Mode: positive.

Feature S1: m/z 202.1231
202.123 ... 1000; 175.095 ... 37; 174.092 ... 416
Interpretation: [M+H]+ of C13H15NO; best candidate, uncertain: 6-ethoxy-2,4-dimethylquinoline, CCOc1ccc2nc(C)cc(C)c2c1. Likely class: Quinolines and derivatives. Elutes at 7.8 min.
Peak assignments: 174.092 C11H12NO+ (loss of C2H4); 202.123 precursor
Chance of each structure for C13H15NO [M+H]+: 6-ethoxy-2,4-dimethylquinoline, CCOc1ccc2nc(C)cc(C)c2c1 0.67; something else 0.33

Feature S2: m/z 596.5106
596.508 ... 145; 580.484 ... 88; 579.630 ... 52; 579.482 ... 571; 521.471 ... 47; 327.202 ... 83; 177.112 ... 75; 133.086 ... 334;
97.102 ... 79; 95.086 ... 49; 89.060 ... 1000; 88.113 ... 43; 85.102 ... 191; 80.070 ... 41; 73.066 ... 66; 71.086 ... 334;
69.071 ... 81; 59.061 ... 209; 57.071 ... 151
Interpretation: Tentatively CCCCCCCCCCCCCCCCCCOCCOCCOCCOCCOCCOCCOCCO or a related isomer (C32H66O8, [M+NH4]+). Likely class: Organooxygen compounds. Elutes at 7.7 min.
Peak assignments: 57.071 C4H9+; 69.071 C5H9+; 71.086 C5H11+; 73.066 C4H9O+; 85.102 C6H13+; 95.086 C7H11+; 97.102 C7H13+; 327.202 C14H31O8+; 579.482 C32H67O8+ (loss of NH3); 596.508 precursor
Chance of each structure for C32H66O8 [M+NH4]+: CCCCCCCCCCCCCCCCCCOCCOCCOCCOCCOCCOCCOCCO 0.60; something else 0.40

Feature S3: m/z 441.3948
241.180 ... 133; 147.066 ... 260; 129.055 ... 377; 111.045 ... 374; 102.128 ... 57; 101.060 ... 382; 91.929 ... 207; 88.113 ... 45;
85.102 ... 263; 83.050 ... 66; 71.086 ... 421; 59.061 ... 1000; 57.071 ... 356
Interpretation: C27H53O4+; most likely C27H52O4 as [M+H]+. No structure assigned. Likely class: Fatty Acyls. Elutes at 7.8 min.
Peak assignments: 57.071 C4H9+; 71.086 C5H11+; 83.050 C5H7O+; 85.102 C6H13+; 101.060 C5H9O2+; 111.045 C6H7O2+; 129.055 C6H9O3+; 147.066 C6H11O4+; 241.180 C14H25O3+
Chance of each structure for C27H52O4 [M+H]+: CCCCCCCCCCCCCOC(=O)CCCCC(=O)OCCCCCCCC (in silico) 0.14; something else 0.86

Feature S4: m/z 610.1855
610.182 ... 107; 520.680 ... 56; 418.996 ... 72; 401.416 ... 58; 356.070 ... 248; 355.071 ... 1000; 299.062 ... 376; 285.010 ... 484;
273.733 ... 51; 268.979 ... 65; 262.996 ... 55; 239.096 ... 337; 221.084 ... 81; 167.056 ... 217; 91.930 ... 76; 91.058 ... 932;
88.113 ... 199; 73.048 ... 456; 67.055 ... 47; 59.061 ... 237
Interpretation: Likely siloxane background ion. Elutes at 7.8 min.

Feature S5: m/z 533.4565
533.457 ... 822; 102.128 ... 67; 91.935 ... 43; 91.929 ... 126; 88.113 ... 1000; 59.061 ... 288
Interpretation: Ion formula C32H62NaO4+; adduct and structure open. This ion alone may not settle the call. Some main peaks are unassigned, so the spectrum may be mixed. Elutes at 7.9 min.

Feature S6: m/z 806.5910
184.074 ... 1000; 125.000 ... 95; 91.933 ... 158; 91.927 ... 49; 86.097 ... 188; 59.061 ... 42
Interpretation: A weak lead: PC 35:1;O2, C43H84NO10P, [M+H]+. Elutes at 7.7 min.
Peak assignments: 86.097 C5H12N+; 125.000 C2H6O4P+

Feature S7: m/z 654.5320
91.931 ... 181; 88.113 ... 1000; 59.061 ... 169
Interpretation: Low-mass fragments fit 88.113 C5H14N+, 59.061 C2H7N2+. Elutes at 7.8 min.

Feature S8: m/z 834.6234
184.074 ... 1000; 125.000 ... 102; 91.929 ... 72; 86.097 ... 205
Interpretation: A weak lead: PC 37:1;O2, C45H88NO10P, [M+H]+. Elutes at 7.8 min.
Peak assignments: 86.097 C5H12N+; 125.000 C2H6O4P+

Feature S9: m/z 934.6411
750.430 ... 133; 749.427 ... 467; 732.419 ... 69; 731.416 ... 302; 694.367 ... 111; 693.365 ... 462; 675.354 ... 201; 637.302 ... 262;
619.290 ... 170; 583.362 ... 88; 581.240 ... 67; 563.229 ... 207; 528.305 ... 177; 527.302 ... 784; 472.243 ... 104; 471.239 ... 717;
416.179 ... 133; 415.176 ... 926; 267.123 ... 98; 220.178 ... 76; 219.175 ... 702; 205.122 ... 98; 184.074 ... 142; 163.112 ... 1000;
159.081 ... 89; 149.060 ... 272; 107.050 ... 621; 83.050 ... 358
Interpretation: [M+NH4]+ of C56H84O10, probably CC(C)(C)c1cc(CCC(=O)OCC(CO)(COC(=O)CCc2cc(C(C)(C)C)c(O)c(C(C)(C)C)c2)COC(=O)CCc2cc(C(C)(C)C)c(O)c(C(C)(C)C)c2)cc(C(C)(C)C)c1O. Elutes at 7.7 min.
Peak assignments: 83.050 C5H7O+; 107.050 C7H7O+ hydroxybenzyl; 149.060 C9H9O2+; 159.081 C11H11O+; 163.112 C11H15O+; 205.122 C13H17O2+; 219.175 C15H23O+ from *Cc1cc(C(C)(C)C)c(O)c(C(C)(C)C)c1; 267.123 C14H19O5+; 415.176 C23H27O7+; 471.239 C27H35O7+; 527.302 C31H43O7+; 581.240 C32H37O10+; 583.362 C35H51O7+; 637.302 C36H45O10+; 693.365 C40H53O10+; 749.427 C44H61O10+
Chance of each structure for C56H84O10 [M+NH4]+: CC(C)(C)c1cc(CCC(=O)OCC(CO)(COC(=O)CCc2cc(C(C)(C)C)c(O)c(C(C)(C)C)c2)COC(=O)CCc2cc(C(C)(C)C)c(O)c(C(C)(C)C)c2)cc(C(C)(C)C)c1O 0.75; something else 0.25

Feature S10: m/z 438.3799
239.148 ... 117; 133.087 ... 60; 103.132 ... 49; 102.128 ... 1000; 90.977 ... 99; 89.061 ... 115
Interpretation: Best ion formula, uncertain: C23H52NO6+. Likely class: Organooxygen compounds. Elutes at 8.0 min.
Peak assignments: 239.148 C10H23O6+

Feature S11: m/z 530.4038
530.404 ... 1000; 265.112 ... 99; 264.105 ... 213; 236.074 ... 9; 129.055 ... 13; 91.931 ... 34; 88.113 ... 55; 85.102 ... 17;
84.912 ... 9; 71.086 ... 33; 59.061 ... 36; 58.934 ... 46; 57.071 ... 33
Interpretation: Low-mass fragments fit 88.113 C5H14N+, 85.102 C6H13+, 71.086 C5H11+, 59.061 C2H7N2+, 57.071 C4H9+. Elutes at 7.7 min.

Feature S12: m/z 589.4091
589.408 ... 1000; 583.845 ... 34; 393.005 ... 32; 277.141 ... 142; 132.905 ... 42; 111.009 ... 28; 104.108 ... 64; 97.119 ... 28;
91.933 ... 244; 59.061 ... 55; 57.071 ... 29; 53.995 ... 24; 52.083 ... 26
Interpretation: Best ion formula, uncertain: C33H58NaO7+. This ion alone may not settle the call. Elutes at 7.8 min.

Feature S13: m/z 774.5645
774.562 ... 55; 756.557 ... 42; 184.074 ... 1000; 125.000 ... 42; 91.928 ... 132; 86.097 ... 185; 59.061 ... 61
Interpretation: Probably PC 34:2;O, C42H80NO9P, as [M+H]+. Elutes at 7.9 min.
Peak assignments: 86.097 C5H12N+; 125.000 C2H6O4P+; 756.557 C42H79NO8P+ (loss of H2O); 774.562 precursor

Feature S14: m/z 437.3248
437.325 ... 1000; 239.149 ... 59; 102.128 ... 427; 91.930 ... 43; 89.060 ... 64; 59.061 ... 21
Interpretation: Low-mass fragments fit 102.128 C6H16N+, 89.060 C4H9O2+. Elutes at 7.8 min.

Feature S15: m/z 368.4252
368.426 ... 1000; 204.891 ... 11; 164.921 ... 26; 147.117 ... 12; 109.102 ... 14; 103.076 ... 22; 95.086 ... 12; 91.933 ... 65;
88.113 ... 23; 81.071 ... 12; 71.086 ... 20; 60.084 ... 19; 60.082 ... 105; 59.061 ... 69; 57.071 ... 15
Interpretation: C25H54N+; most likely C25H54N as [M]+. No structure assigned. Elutes at 7.7 min.

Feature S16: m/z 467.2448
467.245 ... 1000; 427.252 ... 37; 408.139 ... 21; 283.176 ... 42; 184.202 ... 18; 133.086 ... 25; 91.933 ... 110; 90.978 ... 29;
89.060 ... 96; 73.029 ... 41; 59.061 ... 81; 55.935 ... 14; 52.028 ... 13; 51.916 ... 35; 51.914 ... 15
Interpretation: Low-mass fragments fit 89.060 C4H9O2+, 73.029 C3H5O2+, 59.061 C2H7N2+. Elutes at 8.0 min.

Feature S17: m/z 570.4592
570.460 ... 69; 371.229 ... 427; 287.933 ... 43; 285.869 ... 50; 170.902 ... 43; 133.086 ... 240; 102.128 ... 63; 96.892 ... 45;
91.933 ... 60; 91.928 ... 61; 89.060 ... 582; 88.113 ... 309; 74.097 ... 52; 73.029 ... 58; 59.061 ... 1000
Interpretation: Low-mass fragments fit 102.128 C6H16N+, 89.060 C4H9O2+, 88.113 C5H14N+, 74.097 C4H12N+, 73.029 C3H5O2+, 59.061 C2H7N2+. Elutes at 7.8 min.

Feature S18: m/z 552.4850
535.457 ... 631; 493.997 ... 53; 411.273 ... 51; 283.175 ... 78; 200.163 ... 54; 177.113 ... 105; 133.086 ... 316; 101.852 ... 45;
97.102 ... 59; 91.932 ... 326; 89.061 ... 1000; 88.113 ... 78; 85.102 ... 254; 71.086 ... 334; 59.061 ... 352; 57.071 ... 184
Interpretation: Tentatively CCCCCCCCCCCCCCCCCCOCCOCCOCCOCCOCCOCCO or a related isomer (C30H62O7, [M+NH4]+). Likely class: Organooxygen compounds. Elutes at 7.9 min.
Peak assignments: 57.071 C4H9+; 71.086 C5H11+; 85.102 C6H13+; 97.102 C7H13+; 283.175 C12H27O7+; 535.457 C30H63O7+ (loss of NH3)
Chance of each structure for C30H62O7 [M+NH4]+: CCCCCCCCCCCCCCCCCCOCCOCCOCCOCCOCCOCCO 0.65; something else 0.35

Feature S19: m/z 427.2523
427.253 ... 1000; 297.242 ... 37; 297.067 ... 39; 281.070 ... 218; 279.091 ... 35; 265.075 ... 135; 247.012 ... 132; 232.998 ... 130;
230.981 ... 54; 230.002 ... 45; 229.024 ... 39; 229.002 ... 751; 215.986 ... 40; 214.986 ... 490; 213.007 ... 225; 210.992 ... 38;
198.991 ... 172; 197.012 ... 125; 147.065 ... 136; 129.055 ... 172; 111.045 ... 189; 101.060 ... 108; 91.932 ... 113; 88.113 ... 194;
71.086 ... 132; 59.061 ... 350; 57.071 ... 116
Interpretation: Low-mass fragments fit 88.113 C5H14N+, 71.086 C5H11+, 59.061 C2H7N2+, 57.071 C4H9+. Elutes at 7.9 min.

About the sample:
Sample origin: Homo sapiens
Mass spectrometer: Q-Exactive
Preparation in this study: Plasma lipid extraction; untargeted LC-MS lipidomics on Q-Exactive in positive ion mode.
Method: positive mode LC-MS, Q-Exactive
Clinical group: early-stage lung cancer
Material: plasma
Study: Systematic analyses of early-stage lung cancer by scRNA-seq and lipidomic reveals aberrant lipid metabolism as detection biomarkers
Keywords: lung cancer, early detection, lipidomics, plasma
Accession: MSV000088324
